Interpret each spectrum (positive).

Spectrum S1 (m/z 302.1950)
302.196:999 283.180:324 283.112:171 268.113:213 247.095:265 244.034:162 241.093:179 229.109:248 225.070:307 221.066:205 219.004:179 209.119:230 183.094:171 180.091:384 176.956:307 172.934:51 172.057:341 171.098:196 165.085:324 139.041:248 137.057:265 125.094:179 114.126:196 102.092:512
Composition C15H28NO5+; not identified further. This scan alone may not settle the call. Much of the strong signal is not assigned to this ion. RT 1.4 min.

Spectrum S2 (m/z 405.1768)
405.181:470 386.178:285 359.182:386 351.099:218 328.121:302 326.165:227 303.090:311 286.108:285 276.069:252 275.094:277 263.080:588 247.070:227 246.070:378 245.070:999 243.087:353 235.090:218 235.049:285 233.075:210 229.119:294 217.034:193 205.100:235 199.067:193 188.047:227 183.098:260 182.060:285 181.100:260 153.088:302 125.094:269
Tentative formulas, best first: C19H25N4O6+ (95% of fragment height). RT 1.4 min.

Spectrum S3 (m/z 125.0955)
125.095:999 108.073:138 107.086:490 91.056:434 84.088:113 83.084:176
Likely formula C8H12O ([M+H]+, ion C8H13O+). RT 1.5 min.

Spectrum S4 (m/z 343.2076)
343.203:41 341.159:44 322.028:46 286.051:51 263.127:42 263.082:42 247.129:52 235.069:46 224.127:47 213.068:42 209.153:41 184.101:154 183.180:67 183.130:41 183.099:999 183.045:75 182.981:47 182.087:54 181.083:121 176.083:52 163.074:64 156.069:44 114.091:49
Composition C16H32NaO6+; not identified further. This scan alone may not settle the call. Estimated probability 0.95. RT 1.5 min.
Annotated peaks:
- 183.099 = C8H16NaO3+ (loss of C8H16O3)
- 181.083 = C8H14NaO3+ (loss of C8H18O3)

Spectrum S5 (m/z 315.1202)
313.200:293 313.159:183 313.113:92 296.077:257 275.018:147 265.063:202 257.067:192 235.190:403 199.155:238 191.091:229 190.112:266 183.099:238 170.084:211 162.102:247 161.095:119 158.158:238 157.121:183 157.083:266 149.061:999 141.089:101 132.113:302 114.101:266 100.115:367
Ion formula probably C18H19O5+. This scan alone may not settle the call. Much of the strong signal is not assigned to this ion. RT 1.5 min.

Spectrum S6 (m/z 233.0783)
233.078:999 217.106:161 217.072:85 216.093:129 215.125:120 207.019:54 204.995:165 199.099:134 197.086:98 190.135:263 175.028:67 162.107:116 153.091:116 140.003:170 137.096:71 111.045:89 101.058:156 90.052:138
Ion formula probably C11H14NaO4+. This scan alone may not settle the call. RT 1.5 min.

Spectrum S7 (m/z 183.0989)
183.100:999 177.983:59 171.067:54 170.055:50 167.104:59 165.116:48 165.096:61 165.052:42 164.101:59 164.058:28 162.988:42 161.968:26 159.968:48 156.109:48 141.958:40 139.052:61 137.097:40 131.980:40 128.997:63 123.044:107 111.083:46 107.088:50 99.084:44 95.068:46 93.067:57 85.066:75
Ion formula probably C8H16NaO3+. This scan alone may not settle the call. RT 1.6 min.

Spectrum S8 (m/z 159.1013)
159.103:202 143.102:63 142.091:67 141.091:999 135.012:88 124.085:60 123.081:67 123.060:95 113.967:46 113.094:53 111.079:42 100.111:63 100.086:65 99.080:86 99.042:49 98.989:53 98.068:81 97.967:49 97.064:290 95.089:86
Likely formula C8H14O3 ([M+H]+, ion C8H15O3+). This scan alone may not settle the call. Estimated probability 0.92. RT 1.7 min.
Annotated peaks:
- 159.103 = C8H15O3+ precursor
- 141.091 = C8H13O2+ (loss of H2O)
- 123.081 = C8H11O+ (loss of 2 H2O)
- 113.094 = C7H13O+ (loss of CH2O2)
- 111.079 = C7H11O+ (loss of CH4O2)
- 99.080 = C6H11O+ (loss of C2H4O2)
- 99.042 = C5H7O2+ (loss of C3H8O)
- 97.064 = C6H9O+ (loss of C2H6O2)

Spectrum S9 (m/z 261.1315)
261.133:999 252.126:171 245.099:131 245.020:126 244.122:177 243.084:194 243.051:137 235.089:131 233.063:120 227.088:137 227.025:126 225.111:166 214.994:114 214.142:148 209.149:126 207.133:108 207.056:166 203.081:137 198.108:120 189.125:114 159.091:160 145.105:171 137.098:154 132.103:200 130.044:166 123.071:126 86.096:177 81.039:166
Losses from the precursor: 2 H2O to 225.111. Fragments with one fitting formula: 86.096 C5H12N+. RT 1.7 min.

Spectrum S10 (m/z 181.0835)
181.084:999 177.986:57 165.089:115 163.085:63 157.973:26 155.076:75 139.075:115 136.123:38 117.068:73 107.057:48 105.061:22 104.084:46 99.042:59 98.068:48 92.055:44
Composition C8H14NaO3+; not identified further. Another ion of the same compound would help confirm this. RT 1.7 min.

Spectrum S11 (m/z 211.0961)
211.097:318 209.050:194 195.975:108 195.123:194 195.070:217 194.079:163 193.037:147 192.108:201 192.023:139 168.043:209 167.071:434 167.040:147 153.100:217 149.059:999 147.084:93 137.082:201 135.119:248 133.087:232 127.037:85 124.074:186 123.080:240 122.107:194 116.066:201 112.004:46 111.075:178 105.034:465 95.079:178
Ion formula probably C11H15O4+. RT 1.7 min.

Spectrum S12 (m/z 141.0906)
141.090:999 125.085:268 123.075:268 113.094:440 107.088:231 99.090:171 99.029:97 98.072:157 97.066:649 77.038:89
Ion formula probably C8H13O2+. RT 1.7 min.

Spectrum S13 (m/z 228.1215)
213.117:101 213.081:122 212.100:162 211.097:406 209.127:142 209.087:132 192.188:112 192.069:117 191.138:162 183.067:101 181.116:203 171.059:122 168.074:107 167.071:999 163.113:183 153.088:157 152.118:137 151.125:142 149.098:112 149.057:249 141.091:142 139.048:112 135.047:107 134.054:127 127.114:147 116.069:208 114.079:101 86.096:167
Ion formula probably C11H18NO4+. RT 1.7 min.

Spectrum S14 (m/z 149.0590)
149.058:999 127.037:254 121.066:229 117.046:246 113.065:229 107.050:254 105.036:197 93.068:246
Ion formula probably C9H9O2+. RT 1.8 min.

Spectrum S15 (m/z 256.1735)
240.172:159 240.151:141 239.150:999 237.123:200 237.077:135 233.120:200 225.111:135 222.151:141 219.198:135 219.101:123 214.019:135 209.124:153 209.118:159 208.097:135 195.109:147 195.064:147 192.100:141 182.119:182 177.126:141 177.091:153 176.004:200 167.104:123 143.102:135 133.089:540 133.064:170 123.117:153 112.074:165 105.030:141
Unknown. RT 1.8 min.

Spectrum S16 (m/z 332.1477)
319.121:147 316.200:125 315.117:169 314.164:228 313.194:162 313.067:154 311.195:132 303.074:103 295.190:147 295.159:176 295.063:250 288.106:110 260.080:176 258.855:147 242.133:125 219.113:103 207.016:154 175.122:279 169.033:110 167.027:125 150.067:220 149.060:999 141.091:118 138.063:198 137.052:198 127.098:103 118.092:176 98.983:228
Ion formula probably C18H22NO5+. This scan alone may not settle the call. Much of the strong signal is not assigned to this ion. RT 1.8 min.

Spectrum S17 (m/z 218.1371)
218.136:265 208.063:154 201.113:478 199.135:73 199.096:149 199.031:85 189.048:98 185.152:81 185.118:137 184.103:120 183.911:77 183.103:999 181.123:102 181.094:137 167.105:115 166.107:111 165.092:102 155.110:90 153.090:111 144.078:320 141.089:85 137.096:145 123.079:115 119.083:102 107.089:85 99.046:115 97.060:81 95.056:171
Ion formula probably C10H20NO4+. Estimated probability 0.84. RT 1.9 min.
Annotated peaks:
- 201.113 = C10H17O4+ (loss of NH3)
- 183.103 = C10H15O3+ (loss of H2O + NH3)
- 166.107 = C6H16NO4+ (loss of C4H4)
- 165.092 = C10H13O2+ (loss of 2 H2O + NH3)
- 153.090 = C9H13O2+ (loss of CH7NO2)
- 137.096 = C9H13O+ (loss of CH7NO3)
- 123.079 = C8H11O+ (loss of C2H9NO3)

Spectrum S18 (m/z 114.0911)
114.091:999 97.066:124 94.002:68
Composition C6H12NO+; not identified further. This scan alone may not settle the call. Estimated probability 0.97. RT 1.9 min.
Annotated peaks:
- 114.091 = C6H12NO+ precursor
- 97.066 = C6H9O+ (loss of NH3)

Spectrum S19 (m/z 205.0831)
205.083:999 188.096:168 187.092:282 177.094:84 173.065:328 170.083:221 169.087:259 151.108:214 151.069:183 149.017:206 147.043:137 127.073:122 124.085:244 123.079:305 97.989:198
Composition C10H14NaO3+; not identified further. Another ion of the same compound would help confirm this. RT 1.9 min.

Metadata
Sample origin: Homo sapiens
Mass spectrometer: maXis
Sample metadata: material: skin swab, lower back; method: reverse phase C18, positive ESI, Maxis Impact II; time: Week 12; clinical group: healthy
Dataset: Lululemon clothes study
